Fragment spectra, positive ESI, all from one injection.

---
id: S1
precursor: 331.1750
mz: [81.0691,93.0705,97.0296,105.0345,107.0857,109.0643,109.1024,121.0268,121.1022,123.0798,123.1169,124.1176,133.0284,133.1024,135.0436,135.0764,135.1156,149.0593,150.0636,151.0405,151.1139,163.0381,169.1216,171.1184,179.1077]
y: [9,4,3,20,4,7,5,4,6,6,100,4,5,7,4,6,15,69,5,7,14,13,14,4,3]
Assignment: C16H27O7+; most likely C16H26O7 as [M+H]+. No structure assigned. A better scan would help confirm this. It comes off at 3.5 min.
Annotated peaks: 81.0691 C6H9+; 105.0345 C7H5O+; 109.0643 C7H9O+; 123.0798 C8H11O+; 123.1169 C9H15+; 133.0284 C8H5O2+ (loss of C8H22O5); 135.0436 C8H7O2+ (loss of C8H20O5); 149.0593 C9H9O2+ (loss of C7H18O5); 163.0381 C9H7O3+ (loss of C7H20O4); 169.1216 C10H17O2+ (loss of C6H10O5)
Ranked candidates for C16H26O7 [M+H]+: Schizonepetoside D, C=C(COC1OC(CO)C(O)C(O)C1O)C1CCC(C)CC1=O, p=0.09; Picrocrocin, CC1=C(C=O)C(C)(C)CC(OC2OC(CO)C(O)C(O)C2O)C1, p=0.05; something else, p=0.86

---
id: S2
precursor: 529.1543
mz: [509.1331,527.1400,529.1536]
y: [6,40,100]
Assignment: The ion is C21H30NaO14+. This ion alone may not settle the call. It comes off at 1.8 min.

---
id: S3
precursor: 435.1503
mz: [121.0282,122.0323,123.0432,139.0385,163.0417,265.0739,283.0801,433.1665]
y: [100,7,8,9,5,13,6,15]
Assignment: [M+H]+ of C18H26O12; a weak lead is O=C(OCC1OC(OCC(O)C(O)C(O)CO)C(O)C(O)C1O)c1ccc(O)cc1 or something close to it. It comes off at 1.1 min.
Annotated peaks: 121.0282 C7H5O2+; 123.0432 C7H7O2+; 139.0385 C7H7O3+
Ranked candidates for C18H26O12 [M+H]+: O=C(OCC1OC(OCC(O)C(O)C(O)CO)C(O)C(O)C1O)c1ccc(O)cc1, p=0.13; something else, p=0.87

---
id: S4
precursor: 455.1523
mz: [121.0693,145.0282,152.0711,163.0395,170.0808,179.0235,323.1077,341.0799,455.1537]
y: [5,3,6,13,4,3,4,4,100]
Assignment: The ion is C19H28NaO11+. This ion alone may not settle the call. It comes off at 2.2 min.

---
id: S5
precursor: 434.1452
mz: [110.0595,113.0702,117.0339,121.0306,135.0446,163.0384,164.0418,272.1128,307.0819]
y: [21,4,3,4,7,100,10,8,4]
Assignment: C21H24NO9+; most likely C21H23NO9 as [M+H]+. No structure assigned. It comes off at 2.8 min.
Annotated peaks: 110.0595 C6H8NO+; 135.0446 C8H7O2+; 163.0384 C9H7O3+; 272.1128 C12H18NO6+ (loss of C9H6O3); 307.0819 C15H15O7+ (loss of C6H9NO2)

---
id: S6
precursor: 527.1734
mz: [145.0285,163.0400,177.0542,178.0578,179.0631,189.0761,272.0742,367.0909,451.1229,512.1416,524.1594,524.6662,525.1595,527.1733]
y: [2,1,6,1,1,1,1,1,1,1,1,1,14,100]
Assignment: The ion is C22H32NaO13+. This ion alone may not settle the call. It comes off at 3.4 min.

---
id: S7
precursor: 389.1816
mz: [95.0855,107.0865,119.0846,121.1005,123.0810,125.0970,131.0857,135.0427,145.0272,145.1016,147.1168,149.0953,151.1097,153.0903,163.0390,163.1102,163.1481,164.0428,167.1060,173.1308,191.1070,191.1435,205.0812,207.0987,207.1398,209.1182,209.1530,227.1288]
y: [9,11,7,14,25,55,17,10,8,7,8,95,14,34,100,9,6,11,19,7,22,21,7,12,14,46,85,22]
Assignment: Best ion formula, uncertain: C18H29O9+. A better scan would help confirm this. It comes off at 3.2 min.
Annotated peaks: 95.0855 C7H11+; 107.0865 C8H11+; 119.0846 C9H11+; 121.1005 C9H13+; 123.0810 C8H11O+; 125.0970 C8H13O+; 131.0857 C10H11+; 145.1016 C11H13+; 147.1168 C11H15+; 149.0953 C10H13O+; 153.0903 C9H13O2+; 163.0390 C9H7O3+; 163.1481 C12H19+; 167.1060 C10H15O2+; 191.1070 C12H15O2+ (loss of C6H14O7); 191.1435 C13H19O+ (loss of C5H10O8); 209.1182 C12H17O3+ (loss of C6H12O6); 209.1530 C13H21O2+ (loss of C5H8O7)
Ranked candidates for C18H28O9 [M+H]+: 12:4+3O fatty acyl hexoside, O=C(O)CC1CCC(=O)C1CC=CCCOC1OC(CO)C(O)C(O)C1O, p=0.19; O=C(O)CC1CCC(=O)C1CC=CCCOC1C(CO)OC(O)C(O)C1O, p=0.08; CC=CC(CC1C(=O)CCC1CC(=O)O)OC1OC(CO)C(O)C(O)C1O, p=0.07; O=C(O)CC1CCC(=O)C1CC=CCCOCC1OC(O)C(O)C(O)C1O, p=0.05; something else, p=0.61

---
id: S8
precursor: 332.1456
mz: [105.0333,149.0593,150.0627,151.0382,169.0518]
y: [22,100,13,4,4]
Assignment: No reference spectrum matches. Candidate ion formulas, none certain: C19H20F2NO2+ 0.41; C13H22N3O7+ 0.32. It comes off at 0.5 min.

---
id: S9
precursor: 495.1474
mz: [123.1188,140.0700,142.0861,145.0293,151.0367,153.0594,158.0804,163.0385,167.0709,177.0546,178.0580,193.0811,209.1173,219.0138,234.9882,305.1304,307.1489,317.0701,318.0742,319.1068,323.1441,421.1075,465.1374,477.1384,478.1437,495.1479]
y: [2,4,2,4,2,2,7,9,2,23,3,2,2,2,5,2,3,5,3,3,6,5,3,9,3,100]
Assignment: Best ion formula, uncertain: C21H28NaO12+. This ion alone may not settle the call. It comes off at 3.6 min.

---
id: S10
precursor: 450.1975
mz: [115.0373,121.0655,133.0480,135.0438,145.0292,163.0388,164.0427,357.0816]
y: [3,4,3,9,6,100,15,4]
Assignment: [M+NH4]+ of C19H28O11; a weak lead is osmanthuside H, OCC1(O)COC(OCC2OC(OCCc3ccc(O)cc3)C(O)C(O)C2O)C1O or something close to it. A better scan would help confirm this. It comes off at 2.3 min.
Annotated peaks: 135.0438 C8H7O2+; 145.0292 C9H5O2+; 163.0388 C9H7O3+

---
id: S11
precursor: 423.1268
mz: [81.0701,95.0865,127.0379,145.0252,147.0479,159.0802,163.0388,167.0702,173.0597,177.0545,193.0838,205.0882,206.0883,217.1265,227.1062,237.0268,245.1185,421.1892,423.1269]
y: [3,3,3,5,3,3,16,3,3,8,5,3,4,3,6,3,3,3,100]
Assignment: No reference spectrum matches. Formula: undetermined. Fragments with one fitting formula: 159.0802 C11H11O+, 81.0701 C6H9+. It comes off at 3.6 min.

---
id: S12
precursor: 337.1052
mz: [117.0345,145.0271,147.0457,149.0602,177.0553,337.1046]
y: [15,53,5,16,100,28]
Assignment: Likely p-Hydroxyphenethyl trans-ferulate, COc1cc(C=CC(=O)OCCc2ccc(O)cc2)ccc1O or a close isomer (C18H18O5, [M+Na]+). It comes off at 2.9 min.
Annotated peaks: 117.0345 C8H5O+; 149.0602 C9H9O2+ (loss of C9H9NaO3); 177.0553 C10H9O3+ (loss of C8H9NaO2); 337.1046 precursor

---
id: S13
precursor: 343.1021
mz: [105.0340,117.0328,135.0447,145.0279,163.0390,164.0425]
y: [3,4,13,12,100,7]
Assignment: [M+H]+ of C15H18O9; a weak lead is Caffeic acid hexoside, O=C(C=Cc1ccc(O)c(O)c1)OC1OC(CO)C(O)C(O)C1O or something close to it. Likely class: Cinnamic acids and derivatives. It comes off at 1.8 min.
Annotated peaks: 135.0447 C8H7O2+; 145.0279 C9H5O2+ (loss of C6H14O7); 163.0390 C9H7O3+ (loss of C6H12O6)
Ranked candidates for C15H18O9 [M+H]+: Caffeic acid hexoside, O=C(C=Cc1ccc(O)c(O)c1)OC1OC(CO)C(O)C(O)C1O, p=0.60; Caffeic acid 3-glucoside, O=C(O)C=Cc1ccc(O)c(OC2OC(CO)C(O)C(O)C2O)c1, p=0.04; something else, p=0.36

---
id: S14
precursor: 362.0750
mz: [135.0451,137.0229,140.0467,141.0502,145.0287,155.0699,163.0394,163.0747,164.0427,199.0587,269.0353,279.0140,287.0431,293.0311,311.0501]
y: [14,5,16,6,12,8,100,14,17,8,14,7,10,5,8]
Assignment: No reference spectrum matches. Candidate ion formulas, none certain: C17H13N3NaO5+ 0.12. Mass differences fit C2H5NO2 to 287.0431. Fragments with one fitting formula: 155.0699 C8H11O3+, 137.0229 C7H5O3+. It comes off at 1.4 min.

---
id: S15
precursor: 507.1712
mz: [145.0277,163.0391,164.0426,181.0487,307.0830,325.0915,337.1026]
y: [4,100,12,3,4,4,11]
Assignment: [M+H]+ of C21H30O14; a weak lead is hebitol II, O=C(C=Cc1ccc(O)c(O)c1)OCC1OC(OCC(O)C(O)C(O)C(O)CO)C(O)C(O)C1O or something close to it. It comes off at 1.7 min.
Annotated peaks: 163.0391 C9H7O3+; 325.0915 C15H17O8+ (loss of C6H14O6)
Ranked candidates for C21H30O14 [M+H]+: hebitol II, O=C(C=Cc1ccc(O)c(O)c1)OCC1OC(OCC(O)C(O)C(O)C(O)CO)C(O)C(O)C1O, p=0.60; something else, p=0.40

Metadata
Source given for the study: food metagenome
Instrument: maXis
Study design: Untargeted LC-MS/MS foodomics survey of many different foods (plants, meats, fish, teas, nuts) extracted with ethanol. Each sample is a different food item, so the design is a catalogue of food types rather than an intervention.
Method: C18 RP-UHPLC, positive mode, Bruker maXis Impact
Food type: Lavendar
Extract: ethanol
Material: lavender
Setting: food
Study: GFOP - Food subset - Ion Identity Networking
Accession: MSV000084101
